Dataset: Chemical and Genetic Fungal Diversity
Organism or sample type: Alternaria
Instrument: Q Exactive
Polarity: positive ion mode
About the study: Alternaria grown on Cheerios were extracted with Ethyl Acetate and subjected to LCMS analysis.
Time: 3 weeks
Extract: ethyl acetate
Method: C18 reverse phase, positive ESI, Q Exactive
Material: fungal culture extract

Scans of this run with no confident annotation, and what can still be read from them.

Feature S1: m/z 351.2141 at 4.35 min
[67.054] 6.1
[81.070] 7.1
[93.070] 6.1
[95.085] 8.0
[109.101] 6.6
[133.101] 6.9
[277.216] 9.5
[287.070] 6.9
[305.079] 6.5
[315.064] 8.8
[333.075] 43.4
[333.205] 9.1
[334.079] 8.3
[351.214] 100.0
C18H32NaO5+; most likely C18H32O5 as [M+Na]+. No structure assigned.
Fragment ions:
  67.054 C5H7+
  81.070 C6H9+
  93.070 C7H9+
  95.085 C7H11+
  109.101 C8H13+
  277.216 C18H29O2+
  351.214 C18H32NaO5+ (precursor)

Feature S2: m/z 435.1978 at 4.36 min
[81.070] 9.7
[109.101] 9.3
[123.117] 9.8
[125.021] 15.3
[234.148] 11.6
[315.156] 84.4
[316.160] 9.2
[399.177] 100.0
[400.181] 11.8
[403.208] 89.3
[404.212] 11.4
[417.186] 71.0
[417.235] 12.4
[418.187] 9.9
C21H32NaO8+; most likely C21H32O8 as [M+Na]+. No structure assigned.
Fragment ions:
  81.070 C6H9+
  109.101 C8H13+
  125.021 C4H6NaO3+
  315.156 C17H24NaO4+
  417.186 C21H30NaO7+

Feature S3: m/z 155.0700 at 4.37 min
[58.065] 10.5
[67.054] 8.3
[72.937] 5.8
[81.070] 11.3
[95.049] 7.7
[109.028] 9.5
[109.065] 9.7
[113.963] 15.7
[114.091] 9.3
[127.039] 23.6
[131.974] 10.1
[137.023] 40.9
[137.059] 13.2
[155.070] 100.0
C8H11O3+; most likely C8H10O3 as [M+H]+. No structure assigned.

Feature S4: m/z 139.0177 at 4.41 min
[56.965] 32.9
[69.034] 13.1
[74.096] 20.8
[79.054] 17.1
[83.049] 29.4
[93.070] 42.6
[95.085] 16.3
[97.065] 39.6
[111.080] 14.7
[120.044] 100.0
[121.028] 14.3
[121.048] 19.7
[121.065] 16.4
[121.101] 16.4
Likely calcium adduct ion: CaC4H7N2O+. This scan alone may not settle the call.

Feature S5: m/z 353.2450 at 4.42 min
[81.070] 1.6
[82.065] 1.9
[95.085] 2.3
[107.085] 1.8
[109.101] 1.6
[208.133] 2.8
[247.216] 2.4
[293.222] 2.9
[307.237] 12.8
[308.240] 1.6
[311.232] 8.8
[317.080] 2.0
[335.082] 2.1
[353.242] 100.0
Best ion formula, uncertain: C19H33N2O4+.
Fragment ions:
  81.070 C6H9+
  82.065 C5H8N+
  95.085 C7H11+
  107.085 C8H11+
  109.101 C8H13+
  208.133 C12H18NO2+
  247.216 C16H27N2+
  293.222 C17H29N2O2+
  307.237 C18H31N2O2+
  311.232 C17H31N2O3+
  353.242 C19H33N2O4+ (precursor)

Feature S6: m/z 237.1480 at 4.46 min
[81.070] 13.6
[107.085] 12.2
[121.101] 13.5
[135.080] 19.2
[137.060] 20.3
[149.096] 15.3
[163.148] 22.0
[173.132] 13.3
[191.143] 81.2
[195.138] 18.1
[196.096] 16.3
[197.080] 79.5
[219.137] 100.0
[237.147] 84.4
C14H21O3+; most likely C14H20O3 as [M+H]+. No structure assigned.
Fragment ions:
  81.070 C6H9+
  107.085 C8H11+
  135.080 C9H11O+
  137.060 C8H9O2+
  149.096 C10H13O+
  163.148 C12H19+
  173.132 C13H17+
  191.143 C13H19O+
  195.138 C12H19O2+
  219.137 C14H19O2+
  237.147 C14H21O3+ (precursor)

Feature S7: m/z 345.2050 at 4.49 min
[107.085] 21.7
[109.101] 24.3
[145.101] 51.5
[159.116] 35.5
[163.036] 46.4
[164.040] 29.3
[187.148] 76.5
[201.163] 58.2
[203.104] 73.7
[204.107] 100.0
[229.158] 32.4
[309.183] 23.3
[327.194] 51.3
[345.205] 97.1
The ion is C21H29O4+.
Fragment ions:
  107.085 C8H11+
  109.101 C8H13+
  145.101 C11H13+
  159.116 C12H15+
  187.148 C14H19+
  201.163 C15H21+
  229.158 C16H21O+
  309.183 C21H25O2+
  327.194 C21H27O3+
  345.205 C21H29O4+ (precursor)
Possible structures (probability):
  CC(C=O)=CCCC(C)C1=CCC2(C)OC3=C(CC12)C(=O)CCC3O as [M+H]+ 0.05
  CC(C=O)=CCCC(C)C1=CCC(C)(O)C1CC1=C(O)CCC(O)C1=O as [M+H-H2O]+ 0.04
  CC1CC2=C(CC3C(C)(CCC4C(C)(C)C=CC(=O)C43C)O2)C(=O)O1 as [M+H]+ 0.04
  ACTG-toxin H, CC(C=O)=CCCC(C)C1=CCC2(C)OC3=C(CC12)C(=O)C(O)CC3 as [M+H]+ 0.03
  not listed 0.84

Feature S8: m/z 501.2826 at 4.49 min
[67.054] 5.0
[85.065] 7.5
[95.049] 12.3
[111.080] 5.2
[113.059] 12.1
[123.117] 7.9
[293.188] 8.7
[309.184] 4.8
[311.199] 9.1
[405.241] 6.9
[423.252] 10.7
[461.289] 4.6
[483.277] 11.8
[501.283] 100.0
Best ion formula, uncertain: C27H42NaO7+.
Fragment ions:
  67.054 C5H7+
  85.065 C5H9O+
  95.049 C6H7O+
  111.080 C7H11O+
  113.059 C6H9O2+
  311.199 C21H27O2+
  423.252 C27H35O4+
  461.289 C27H41O6+
  501.283 C27H42NaO7+ (precursor)

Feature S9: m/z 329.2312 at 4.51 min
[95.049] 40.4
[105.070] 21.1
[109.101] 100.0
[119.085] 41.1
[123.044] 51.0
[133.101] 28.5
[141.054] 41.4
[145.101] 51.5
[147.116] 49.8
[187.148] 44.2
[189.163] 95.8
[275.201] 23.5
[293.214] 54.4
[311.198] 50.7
Best ion formula, uncertain: C18H33O5+. This scan alone may not settle the call.
Fragment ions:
  95.049 C6H7O+
  105.070 C8H9+
  109.101 C8H13+
  119.085 C9H11+
  123.044 C7H7O2+
  141.054 C7H9O3+
  145.101 C11H13+
  147.116 C11H15+
  275.201 C18H27O2+

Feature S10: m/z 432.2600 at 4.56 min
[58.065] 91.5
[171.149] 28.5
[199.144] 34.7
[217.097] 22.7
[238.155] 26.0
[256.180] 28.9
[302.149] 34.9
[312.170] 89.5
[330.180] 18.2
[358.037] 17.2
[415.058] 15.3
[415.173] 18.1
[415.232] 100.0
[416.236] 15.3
[M+NH4]+ of C22H30N4O4; a weak lead is Tentoxin, CC(C)CC1NC(=O)C(C)N(C)C(=O)CNC(=O)C(=Cc2ccccc2)N(C)C1=O or something close to it. Likely class: Carboxylic acids and derivatives.
Fragment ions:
  58.065 C3H8N+
  171.149 C9H19N2O+
  199.144 C10H19N2O2+
  217.097 C12H13N2O2+
  238.155 C12H20N3O2+
  256.180 C16H22N3+
  302.149 C16H20N3O3+
  312.170 C18H22N3O2+
  330.180 C18H24N3O3+
  415.232 C22H31N4O4+
Possible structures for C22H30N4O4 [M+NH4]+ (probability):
  Tentoxin, CC(C)CC1NC(=O)C(C)N(C)C(=O)CNC(=O)C(=Cc2ccccc2)N(C)C1=O 0.66
  not listed 0.34

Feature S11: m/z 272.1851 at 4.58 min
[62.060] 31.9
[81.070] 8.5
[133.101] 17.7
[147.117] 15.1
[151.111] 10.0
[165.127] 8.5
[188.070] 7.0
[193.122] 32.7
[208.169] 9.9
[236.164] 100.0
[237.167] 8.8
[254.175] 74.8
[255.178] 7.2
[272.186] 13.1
A weak lead: NAE 12:2;O2, C14H25NO4, [M+H]+.
Fragment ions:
  62.060 C2H8NO+
  81.070 C6H9+
  147.117 C11H15+
  151.111 C10H15O+
  165.127 C11H17O+
  193.122 C12H17O2+
  208.169 C13H22NO+
  236.164 C14H22NO2+
  254.175 C14H24NO3+
  272.186 C14H26NO4+ (precursor)

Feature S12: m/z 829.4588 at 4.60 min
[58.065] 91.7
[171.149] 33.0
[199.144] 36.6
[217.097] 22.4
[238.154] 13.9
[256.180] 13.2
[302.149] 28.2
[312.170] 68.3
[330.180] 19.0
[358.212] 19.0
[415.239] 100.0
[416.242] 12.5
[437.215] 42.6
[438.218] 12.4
Best ion formula, uncertain: C44H61N8O8+.
Fragment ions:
  58.065 C3H8N+
  171.149 C9H19N2O+
  199.144 C10H19N2O2+
  217.097 C12H13N2O2+
  238.154 C12H20N3O2+
  256.180 C16H22N3+
  302.149 C16H20N3O3+
  312.170 C18H22N3O2+
  330.180 C18H24N3O3+
  358.212 C20H28N3O3+
  415.239 C16H31N8O5+
Possible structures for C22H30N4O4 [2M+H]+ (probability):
  Tentoxin, CC(C)CC1NC(=O)C(C)N(C)C(=O)CNC(=O)C(=Cc2ccccc2)N(C)C1=O 0.30
  not listed 0.70

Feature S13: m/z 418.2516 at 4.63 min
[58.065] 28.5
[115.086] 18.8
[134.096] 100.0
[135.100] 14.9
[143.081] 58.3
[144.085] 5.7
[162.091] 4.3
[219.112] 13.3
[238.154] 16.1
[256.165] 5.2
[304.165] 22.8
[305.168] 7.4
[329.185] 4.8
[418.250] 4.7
Best ion formula, uncertain: C22H33N4O4+. What was isolated is the M+1 isotope of that ion.

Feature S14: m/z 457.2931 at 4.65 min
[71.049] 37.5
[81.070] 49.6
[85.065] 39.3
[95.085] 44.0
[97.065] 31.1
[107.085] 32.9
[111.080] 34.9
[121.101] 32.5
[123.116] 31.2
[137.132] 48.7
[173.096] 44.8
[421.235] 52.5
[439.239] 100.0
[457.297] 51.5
Fragments with one fitting formula: 137.132 C10H17+, 111.080 C7H11O+, 107.085 C8H11+, 97.065 C6H9O+, 95.085 C7H11+, 85.065 C5H9O+, 81.070 C6H9+, 71.049 C4H7O+.

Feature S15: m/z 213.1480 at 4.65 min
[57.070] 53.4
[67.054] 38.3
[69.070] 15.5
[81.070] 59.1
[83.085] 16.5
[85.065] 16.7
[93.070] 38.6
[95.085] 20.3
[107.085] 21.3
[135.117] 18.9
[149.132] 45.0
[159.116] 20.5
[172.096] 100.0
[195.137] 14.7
The ion is C12H21O3+.
Fragment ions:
  57.070 C4H9+
  67.054 C5H7+
  69.070 C5H9+
  81.070 C6H9+
  83.085 C6H11+
  85.065 C5H9O+
  93.070 C7H9+
  95.085 C7H11+
  107.085 C8H11+
  135.117 C10H15+
  149.132 C11H17+
  159.116 C12H15+
  195.137 C12H19O2+

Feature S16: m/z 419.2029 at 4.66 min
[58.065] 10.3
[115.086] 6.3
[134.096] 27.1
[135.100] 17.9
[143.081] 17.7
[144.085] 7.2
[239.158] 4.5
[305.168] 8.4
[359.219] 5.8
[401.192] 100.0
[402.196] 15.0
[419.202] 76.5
C21H32NaO7+; most likely C21H32O7 as [M+Na]+. No structure assigned.
Fragment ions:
  401.192 C21H30NaO6+
  419.202 C21H32NaO7+ (precursor)

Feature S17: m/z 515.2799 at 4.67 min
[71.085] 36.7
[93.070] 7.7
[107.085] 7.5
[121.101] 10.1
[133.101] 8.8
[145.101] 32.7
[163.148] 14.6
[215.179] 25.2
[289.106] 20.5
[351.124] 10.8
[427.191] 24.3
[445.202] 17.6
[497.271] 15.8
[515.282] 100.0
Candidate ion formulas, none certain: C21H43N2O12+, score 0.79. Assuming C21H43N2O12+: fragments: 497.271 C21H41N2O11+, 445.202 C16H33N2O12+, 427.191 C16H31N2O11+, 351.124 C9H23N2O12+, 215.179 C16H23+, 163.148 C12H19+, 145.101 C11H13+, 107.085 C8H11+, 93.070 C7H9+, 71.085 C5H11+.

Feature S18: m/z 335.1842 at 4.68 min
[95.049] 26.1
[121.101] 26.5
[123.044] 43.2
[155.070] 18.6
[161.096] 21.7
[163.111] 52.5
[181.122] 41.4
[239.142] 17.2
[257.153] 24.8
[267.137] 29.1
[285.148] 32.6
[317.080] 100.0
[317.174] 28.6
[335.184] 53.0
C19H27O5+; most likely C19H26O5 as [M+H]+. No structure assigned.
Fragment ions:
  95.049 C6H7O+
  123.044 C7H7O2+
  155.070 C8H11O3+
  161.096 C11H13O+
  163.111 C11H15O+
  181.122 C11H17O2+
  239.142 C17H19O+
  257.153 C17H21O2+
  267.137 C18H19O2+
  285.148 C18H21O3+
  317.174 C19H25O4+
  335.184 C19H27O5+ (precursor)
Possible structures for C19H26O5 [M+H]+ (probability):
  Methyl nortricycloalternarate, COC(=O)CCC(C)C1=CCC2(C)OC3=C(CC12)C(=O)CCC3O 0.06
  COC1CCC(=O)C2=C1OC1(C)CC=C(C(C)CCC(=O)O)C1C2 (in silico) 0.04
  not listed 0.90

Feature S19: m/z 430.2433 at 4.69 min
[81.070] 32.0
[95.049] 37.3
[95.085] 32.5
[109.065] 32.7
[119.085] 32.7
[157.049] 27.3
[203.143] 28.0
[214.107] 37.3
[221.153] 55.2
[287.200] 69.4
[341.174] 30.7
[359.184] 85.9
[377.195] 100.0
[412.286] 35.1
Best ion formula, uncertain: C21H36NO8+. Another ion of the same compound would help confirm this.
Fragment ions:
  81.070 C6H9+
  95.049 C6H7O+
  95.085 C7H11+
  109.065 C7H9O+
  119.085 C9H11+
  157.049 C7H9O4+
  203.143 C14H19O+
  214.107 C10H16NO4+
  221.153 C14H21O2+
  287.200 C19H27O2+
  341.174 C21H25O4+
  359.184 C21H27O5+
  377.195 C21H29O6+

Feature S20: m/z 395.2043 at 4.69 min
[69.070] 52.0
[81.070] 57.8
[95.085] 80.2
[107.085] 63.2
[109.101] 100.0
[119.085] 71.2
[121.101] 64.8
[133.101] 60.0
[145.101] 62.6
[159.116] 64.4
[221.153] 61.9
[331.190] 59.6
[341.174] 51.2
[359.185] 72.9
C21H31O7+; most likely C21H30O7 as [M+H]+. No structure assigned. This scan alone may not settle the call.
Fragment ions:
  69.070 C5H9+
  81.070 C6H9+
  95.085 C7H11+
  107.085 C8H11+
  109.101 C8H13+
  119.085 C9H11+
  145.101 C11H13+
  159.116 C12H15+
  221.153 C14H21O2+
  331.190 C20H27O4+
  341.174 C21H25O4+
  359.185 C21H27O5+
Possible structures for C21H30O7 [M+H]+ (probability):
  Emerone C, Cc1oc(=O)c2c(c1C)OC1(C)C(C2)C(C)C(C)(O)OC1C(O)C(=O)C(C)C 0.31
  not listed 0.69

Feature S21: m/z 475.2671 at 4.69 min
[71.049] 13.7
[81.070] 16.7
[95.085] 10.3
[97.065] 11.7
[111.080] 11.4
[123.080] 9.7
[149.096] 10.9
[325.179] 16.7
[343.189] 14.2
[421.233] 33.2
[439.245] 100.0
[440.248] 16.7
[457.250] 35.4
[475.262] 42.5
The ion is C27H39O7+.

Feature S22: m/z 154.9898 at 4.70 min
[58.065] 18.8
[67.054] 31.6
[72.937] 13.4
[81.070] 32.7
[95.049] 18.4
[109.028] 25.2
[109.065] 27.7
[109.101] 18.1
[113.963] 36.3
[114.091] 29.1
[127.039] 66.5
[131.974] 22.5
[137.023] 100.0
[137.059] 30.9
Likely iron adduct ion: FeC4H7N2O+. This scan alone may not settle the call.

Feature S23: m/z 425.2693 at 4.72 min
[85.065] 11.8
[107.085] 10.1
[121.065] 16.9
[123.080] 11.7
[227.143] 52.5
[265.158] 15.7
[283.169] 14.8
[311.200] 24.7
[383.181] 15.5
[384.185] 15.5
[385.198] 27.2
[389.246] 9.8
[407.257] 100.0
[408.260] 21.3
Fragments with one fitting formula: 123.080 C8H11O+, 121.065 C8H9O+, 107.085 C8H11+, 85.065 C5H9O+. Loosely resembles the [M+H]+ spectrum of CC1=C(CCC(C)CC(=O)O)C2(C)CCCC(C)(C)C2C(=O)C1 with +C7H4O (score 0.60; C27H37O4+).

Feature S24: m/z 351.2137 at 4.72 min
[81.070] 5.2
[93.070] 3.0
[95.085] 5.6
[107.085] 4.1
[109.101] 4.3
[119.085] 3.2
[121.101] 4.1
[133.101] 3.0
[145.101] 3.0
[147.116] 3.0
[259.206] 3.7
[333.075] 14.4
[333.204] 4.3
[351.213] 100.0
C18H32NaO5+; most likely C18H32O5 as [M+Na]+. No structure assigned. This scan alone may not settle the call.
Fragment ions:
  81.070 C6H9+
  93.070 C7H9+
  95.085 C7H11+
  107.085 C8H11+
  109.101 C8H13+
  119.085 C9H11+
  145.101 C11H13+
  147.116 C11H15+
  259.206 C18H27O+
  333.204 C18H30NaO4+
  351.213 C18H32NaO5+ (precursor)

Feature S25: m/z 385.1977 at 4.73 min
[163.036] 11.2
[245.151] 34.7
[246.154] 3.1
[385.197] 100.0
C21H30NaO5+; most likely C21H30O5 as [M+Na]+. No structure assigned.
Fragment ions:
  163.036 C7H8NaO3+
  245.151 C14H22NaO2+
  385.197 C21H30NaO5+ (precursor)
Possible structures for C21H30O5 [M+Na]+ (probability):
  Talarolutin A, CC1CC(=O)C2=C(O1)OC1(C)CCC3C(C)(C)C(O)CC(=O)C3(C)C1C2 0.06
  CC1CC(=O)C2=C(O1)OC1(C)CCC3(O)C(C)(C)CCC(=O)C3(C)C1C2 0.04
  not listed 0.90

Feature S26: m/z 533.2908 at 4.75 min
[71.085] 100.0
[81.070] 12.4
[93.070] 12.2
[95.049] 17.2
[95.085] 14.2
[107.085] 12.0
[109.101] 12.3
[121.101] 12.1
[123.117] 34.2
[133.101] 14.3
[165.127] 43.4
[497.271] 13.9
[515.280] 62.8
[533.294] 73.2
Mass differences fit H2O to 515.280, 2 H2O to 497.271. Fragments with one fitting formula: 165.127 C11H17O+, 109.101 C8H13+, 107.085 C8H11+, 95.085 C7H11+, 95.049 C6H7O+, 93.070 C7H9+, 81.070 C6H9+, 71.085 C5H11+. Candidate ion formulas, none certain: C21H45N2O13+, score 0.30.

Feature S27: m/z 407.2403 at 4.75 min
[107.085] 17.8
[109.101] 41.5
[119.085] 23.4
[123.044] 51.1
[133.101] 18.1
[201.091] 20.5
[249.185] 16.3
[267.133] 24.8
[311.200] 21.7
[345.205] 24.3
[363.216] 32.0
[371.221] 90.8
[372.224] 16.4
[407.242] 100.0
C23H35O6+; most likely C23H34O6 as [M+H]+. No structure assigned.
Fragment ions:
  107.085 C8H11+
  109.101 C8H13+
  119.085 C9H11+
  123.044 C7H7O2+
  201.091 C13H13O2+
  249.185 C16H25O2+
  311.200 C21H27O2+
  345.205 C21H29O4+
  363.216 C21H31O5+
  371.221 C23H31O4+
  407.242 C23H35O6+ (precursor)

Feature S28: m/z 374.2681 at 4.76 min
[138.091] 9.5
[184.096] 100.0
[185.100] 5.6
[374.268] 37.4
Best ion formula, uncertain: C23H36NO3+. Another ion of the same compound would help confirm this.
Fragment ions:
  138.091 C8H12NO+
  184.096 C9H14NO3+
  374.268 C23H36NO3+ (precursor)

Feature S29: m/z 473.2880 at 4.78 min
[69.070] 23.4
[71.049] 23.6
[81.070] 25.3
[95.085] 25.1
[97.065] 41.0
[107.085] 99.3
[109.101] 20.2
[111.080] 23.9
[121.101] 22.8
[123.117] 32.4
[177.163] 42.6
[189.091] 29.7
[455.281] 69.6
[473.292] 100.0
Fragments with one fitting formula: 111.080 C7H11O+, 109.101 C8H13+, 107.085 C8H11+, 97.065 C6H9O+, 95.085 C7H11+, 81.070 C6H9+, 71.049 C4H7O+, 69.070 C5H9+.
